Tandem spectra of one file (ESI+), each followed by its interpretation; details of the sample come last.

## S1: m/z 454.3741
437.3482, 18 C23H49O7+ loss of NH3; 283.1758, 21 C12H27O7+; 243.2318, 7 C15H31O2+; 219.1741, 7 C15H23O+; 177.1122, 13 C8H17O4+; 133.0860, 61 C6H13O3+; 109.1011, 6 C8H13+; 95.0855, 6 C7H11+; 89.0598, 100 C4H9O2+; 85.1014, 18 C6H13+
Annotation: Tentatively CCCCCCCCCCCOCCOCCOCCOCCOCCOCCO or a related isomer (C23H48O7, [M+NH4]+). It comes off at 630 s.
Ranked candidates for C23H48O7 [M+NH4]+: CCCCCCCCCCCOCCOCCOCCOCCOCCOCCO: 0.64 | other: 0.36

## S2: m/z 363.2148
363.2148, 86 C19H32NaO5+ precursor; 345.2044, 51 C19H30NaO4+ loss of H2O; 313.1779, 100; 307.1158, 5
Annotation: Tentative composition C19H32NaO5+. It comes off at 534 s.

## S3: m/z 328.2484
328.2495, 38 C18H34NO4+ precursor; 310.2388, 14 C18H32NO3+ loss of H2O; 275.1993, 13; 265.1791, 12 C16H25O3+ loss of C2H9NO; 189.1125, 9 C9H17O4+; 176.1284, 41 C8H18NO3+; 158.1178, 100 C8H16NO2+; 140.1071, 23 C8H14NO+; 125.0962, 9 C8H13O+; 107.0855, 13 C8H11+
Annotation: Likely CC(C)CC1NC(=O)CCCCCCCC(C)OC(=O)CC1O or a close isomer (C18H33NO4, [M+H]+). It comes off at 532 s.

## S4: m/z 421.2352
421.2349, 76 C20H38O7P+ precursor; 285.2430, 88 C17H33O3+; 193.0267, 15 C6H10O5P+; 155.0106, 100 C3H8O5P+; 137.0001, 94 C3H6O4P+; 123.1169, 13 C9H15+; 109.1014, 30 C8H13+; 98.9844, 46 H4O4P+; 95.0857, 38 C7H11+; 81.0701, 25 C6H9+
Annotation: Tentatively the lipid LPG 14:0 (C20H41O9P, [M+H-2H2O]+). It comes off at 609 s.

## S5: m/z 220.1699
220.1698, 100 C14H22NO+ precursor; 164.1073, 66 C10H14NO+ loss of C4H8; 146.0965, 5 C10H12N+ loss of C4H10O; 91.0545, 13 C7H7+
Annotation: Likely formula C14H21NO ([M+H]+, ion C14H22NO+). It comes off at 544 s.

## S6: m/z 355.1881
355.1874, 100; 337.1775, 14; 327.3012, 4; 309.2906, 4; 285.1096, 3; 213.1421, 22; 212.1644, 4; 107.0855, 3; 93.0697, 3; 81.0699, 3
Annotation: Tentative composition C20H28NaO4+. It comes off at 559 s.

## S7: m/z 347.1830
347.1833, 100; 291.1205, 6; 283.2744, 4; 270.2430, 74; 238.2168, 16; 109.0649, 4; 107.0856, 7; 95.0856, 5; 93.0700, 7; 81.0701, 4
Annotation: Tentative composition C18H28NaO5+. Another ion of the same compound would help confirm this. It comes off at 602 s.

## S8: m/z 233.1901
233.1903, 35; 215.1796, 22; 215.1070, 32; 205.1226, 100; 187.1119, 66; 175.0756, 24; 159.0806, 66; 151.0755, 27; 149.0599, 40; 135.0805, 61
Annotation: Composition C16H25O+; not identified further. Some main peaks are unassigned, so the spectrum may be mixed. It comes off at 568 s.

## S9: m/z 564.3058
564.3065, 8 C28H48NNaO7P+ precursor; 505.2332, 48 C25H39NaO7P+ loss of C3H9N; 146.9819, 15 C2H5NaO4P+; 104.1071, 100 C5H14NO+; 86.0966, 13 C5H12N+
Annotation: Tentatively the lipid LPC 20:5 (C28H48NO7P, [M+Na]+). It comes off at 577 s.

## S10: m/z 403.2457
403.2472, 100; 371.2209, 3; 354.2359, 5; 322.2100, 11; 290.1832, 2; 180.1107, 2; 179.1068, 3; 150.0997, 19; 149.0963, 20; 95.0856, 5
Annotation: Composition C22H36NaO5+; not identified further. Another ion of the same compound would help confirm this. It comes off at 585 s.

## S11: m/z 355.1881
355.1885, 88 C20H28NaO4+ precursor; 245.1539, 5 C16H21O2+; 213.1963, 4; 104.0788, 39; 103.0755, 100 C5H11O2+; 87.0442, 9 C4H7O2+
Annotation: Tentative composition C20H28NaO4+. It comes off at 588 s.

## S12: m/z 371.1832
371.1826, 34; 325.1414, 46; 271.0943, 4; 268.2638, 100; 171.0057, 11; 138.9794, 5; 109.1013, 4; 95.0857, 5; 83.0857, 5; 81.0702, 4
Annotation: Composition C20H28NaO5+; not identified further. Another ion of the same compound would help confirm this. It comes off at 569 s.

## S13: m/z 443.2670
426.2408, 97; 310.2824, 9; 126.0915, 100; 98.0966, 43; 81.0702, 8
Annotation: Mass differences fit NH3 to 426.2408. By mass alone: 126.0915 C7H12NO+, 98.0966 C6H12N+, 81.0702 C6H9+. Ranked ion formulas (unconfirmed): C27H36N2NaO2+ (87% of fragment height); C23H40ClN2O4+ (94% of fragment height). It comes off at 625 s.

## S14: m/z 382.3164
382.3173, 32 C19H44NO6+ precursor; 319.2271, 66; 301.2164, 12; 261.1852, 69; 239.1490, 21 C10H23O6+; 133.0861, 21 C6H13O3+; 103.0755, 100 C5H11O2+; 89.0598, 30 C4H9O2+; 87.0442, 10 C4H7O2+; 81.0702, 9 C6H9+
Annotation: Likely formula C19H40O6 ([M+NH4]+, ion C19H44NO6+). Likely class: Organooxygen compounds. A better scan would help confirm this. It comes off at 586 s.

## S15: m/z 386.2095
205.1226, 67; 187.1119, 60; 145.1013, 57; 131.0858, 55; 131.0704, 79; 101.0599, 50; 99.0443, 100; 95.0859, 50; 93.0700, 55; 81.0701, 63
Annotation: Ranked ion formulas (unconfirmed): C19H33NO5P+ (96% of fragment height). If C19H33NO5P+: main product ions: 205.1226 C13H17O2+, 187.1119 C13H15O+, 145.1013 C11H13+, 131.0858 C10H11+, 101.0599 C5H9O2+, 99.0443 C5H7O2+, 95.0859 C7H11+, 93.0700 C7H9+, 81.0701 C6H9+. It comes off at 575 s.

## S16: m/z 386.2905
291.1959, 100 C18H27O3+ loss of C3H13NO2; 265.1802, 14; 149.0963, 6 C10H13O+; 123.0806, 5 C8H11O+
Annotation: Likely formula C21H36O5 ([M+NH4]+, ion C21H40NO5+). It comes off at 533 s.

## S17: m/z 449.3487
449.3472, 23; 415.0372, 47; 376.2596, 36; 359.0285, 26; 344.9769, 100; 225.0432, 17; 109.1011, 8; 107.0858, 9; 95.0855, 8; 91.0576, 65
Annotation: By mass alone: 109.1011 C8H13+, 107.0858 C8H11+, 95.0855 C7H11+. It comes off at 562 s.

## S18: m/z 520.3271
193.0862, 60 C11H13O3+; 175.0755, 100 C11H11O2+; 145.1014, 72 C11H13+; 133.1012, 57 C10H13+; 131.0856, 56 C10H11+; 131.0493, 84 C9H7O+; 119.0857, 65 C9H11+; 105.0700, 61 C8H9+; 95.0856, 82 C7H11+; 93.0700, 88 C7H9+
Annotation: Likely formula C29H42O7 ([M+NH4]+, ion C29H46NO7+). It comes off at 541 s.

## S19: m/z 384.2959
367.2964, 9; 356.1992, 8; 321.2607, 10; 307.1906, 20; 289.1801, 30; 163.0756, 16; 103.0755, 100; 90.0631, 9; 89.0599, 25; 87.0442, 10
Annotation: By mass alone: 103.0755 C5H11O2+, 89.0599 C4H9O2+, 87.0442 C4H7O2+. It comes off at 593 s.

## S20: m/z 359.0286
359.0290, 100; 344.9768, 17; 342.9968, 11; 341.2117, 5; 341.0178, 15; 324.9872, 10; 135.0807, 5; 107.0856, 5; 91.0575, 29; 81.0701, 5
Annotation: Mass differences fit H2O to 341.0178. By mass alone: 135.0807 C9H11O+, 107.0856 C8H11+, 81.0701 C6H9+. It comes off at 558 s.

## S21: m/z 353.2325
321.2066, 29 C19H29O4+ loss of CH4O; 179.1069, 15 C11H15O2+; 159.1019, 34 C8H15O3+; 141.0911, 36 C8H13O2+; 123.0806, 37 C8H11O+; 105.0700, 15 C8H9+; 95.0856, 100 C7H11+; 93.0701, 18 C7H9+; 91.0543, 17 C7H7+; 81.0701, 24 C6H9+
Annotation: Likely formula C20H32O5 ([M+H]+, ion C20H33O5+). It comes off at 580 s.

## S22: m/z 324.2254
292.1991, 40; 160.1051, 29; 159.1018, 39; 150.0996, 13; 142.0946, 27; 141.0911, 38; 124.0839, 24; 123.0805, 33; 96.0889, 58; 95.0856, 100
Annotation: Mass differences fit CH4O to 292.1991. By mass alone: 159.1018 C8H15O3+, 141.0911 C8H13O2+, 123.0805 C8H11O+, 95.0856 C7H11+. It comes off at 603 s.

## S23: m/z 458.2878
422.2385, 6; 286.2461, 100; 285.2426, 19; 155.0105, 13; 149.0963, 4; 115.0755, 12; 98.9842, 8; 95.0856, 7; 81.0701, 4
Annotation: By mass alone: 115.0755 C6H11O2+, 95.0856 C7H11+. It comes off at 607 s.

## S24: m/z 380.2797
363.1790, 23; 362.0270, 100; 345.2057, 33; 331.1904, 24; 133.1016, 26 C10H13+; 119.0856, 24 C9H11+; 109.0648, 23 C7H9O+; 95.0858, 20 C7H11+; 93.0699, 22 C7H9+; 81.0701, 26 C6H9+
Annotation: Likely formula C22H34O4 ([M+NH4]+, ion C22H38NO4+). It comes off at 556 s.

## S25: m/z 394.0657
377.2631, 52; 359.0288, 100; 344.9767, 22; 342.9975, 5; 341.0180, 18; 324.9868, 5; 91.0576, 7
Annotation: Likely siloxane background ion. It comes off at 558 s.

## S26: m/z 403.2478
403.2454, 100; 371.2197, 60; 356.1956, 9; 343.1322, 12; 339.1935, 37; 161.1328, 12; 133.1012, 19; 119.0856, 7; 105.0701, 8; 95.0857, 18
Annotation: By mass alone: 161.1328 C12H17+, 133.1012 C10H13+, 119.0856 C9H11+, 105.0701 C8H9+, 95.0857 C7H11+. It comes off at 625 s.

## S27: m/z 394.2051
359.0289, 100; 316.2276, 45 C20H30NO2+ loss of CH2O2S; 133.1013, 39 C10H13+; 131.0858, 51 C10H11+; 121.1013, 41 C9H13+; 107.0856, 40 C8H11+; 93.0700, 52 C7H9+; 91.0541, 41 C7H7+; 80.0498, 37 C5H6N+; 79.0545, 44 C6H7+
Annotation: Likely formula C21H31NO4S ([M+H]+, ion C21H32NO4S+). It comes off at 543 s.

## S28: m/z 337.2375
337.2373, 13 C20H33O4+ precursor; 305.2114, 100 C19H29O3+ loss of CH4O; 195.1381, 9 C12H19O2+; 167.1068, 10 C10H15O2+; 163.1119, 20 C11H15O+; 135.0806, 17 C9H11O+; 121.0649, 13 C8H9O+; 107.0856, 16 C8H11+; 95.0856, 9 C7H11+; 93.0700, 15 C7H9+
Annotation: Likely formula C20H32O4 ([M+H]+, ion C20H33O4+). It comes off at 622 s.

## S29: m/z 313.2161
313.2163, 100 C21H29O2+ precursor; 281.1905, 35 C20H25O+ loss of CH4O; 268.2638, 35; 239.1797, 33 C18H23+ loss of C3H6O2; 197.1326, 27 C15H17+; 171.1170, 31 C13H15+; 169.1014, 29 C13H13+; 157.1014, 28 C12H13+; 143.0857, 29 C11H11+; 129.0700, 28 C10H9+
Annotation: Composition C21H29O2+; not identified further. It comes off at 560 s.

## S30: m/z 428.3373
351.2533, 27 C21H35O4+ loss of C3H11NO; 319.2270, 43; 311.2947, 100 C20H39O2+; 149.0963, 4 C10H13O+
Annotation: Tentative composition C24H46NO5+. It comes off at 630 s.

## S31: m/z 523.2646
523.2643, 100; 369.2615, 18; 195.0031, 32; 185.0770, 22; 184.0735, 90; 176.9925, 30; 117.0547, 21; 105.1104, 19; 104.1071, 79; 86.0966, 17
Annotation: By mass alone: 117.0547 C5H9O3+, 104.1071 C5H14NO+, 86.0966 C5H12N+. It comes off at 610 s.

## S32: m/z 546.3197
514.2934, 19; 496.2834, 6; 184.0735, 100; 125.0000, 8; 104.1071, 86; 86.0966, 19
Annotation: Mass differences fit CH4O to 514.2934. Ranked ion formulas (unconfirmed): C27H49NO8P+ (100% of fragment height). Top candidate: [M+H]+ of C27H48NO8P. If C27H49NO8P+: fragment formulas: 514.2934 C26H45NO7P+, 496.2834 C26H43NO6P+, 184.0735 C5H15NO4P+, 125.0000 C2H6O4P+, 104.1071 C5H14NO+, 86.0966 C5H12N+. It comes off at 531 s.

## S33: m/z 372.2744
295.1913, 7 C17H27O4+ loss of C3H11NO; 263.1644, 48; 239.1644, 93 C14H23O3+; 221.1539, 15; 215.1646, 13 C12H23O3+; 197.1538, 100 C12H21O2+; 167.1069, 12 C10H15O2+; 121.1013, 8 C9H13+; 99.0442, 19 C5H7O2+; 95.0856, 8 C7H11+
Annotation: Tentative composition C20H38NO5+. It comes off at 586 s.

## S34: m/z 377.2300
377.2302, 74 C20H34NaO5+ precursor; 345.2042, 30 C19H30NaO4+ loss of CH4O; 313.1778, 100
Annotation: Likely formula C20H34O5 ([M+Na]+, ion C20H34NaO5+). It comes off at 606 s.

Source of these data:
Source given for the study: Ocean Environmental Samples
Mass spectrometer: Q Exactive
Method: Q Exactive
Dataset: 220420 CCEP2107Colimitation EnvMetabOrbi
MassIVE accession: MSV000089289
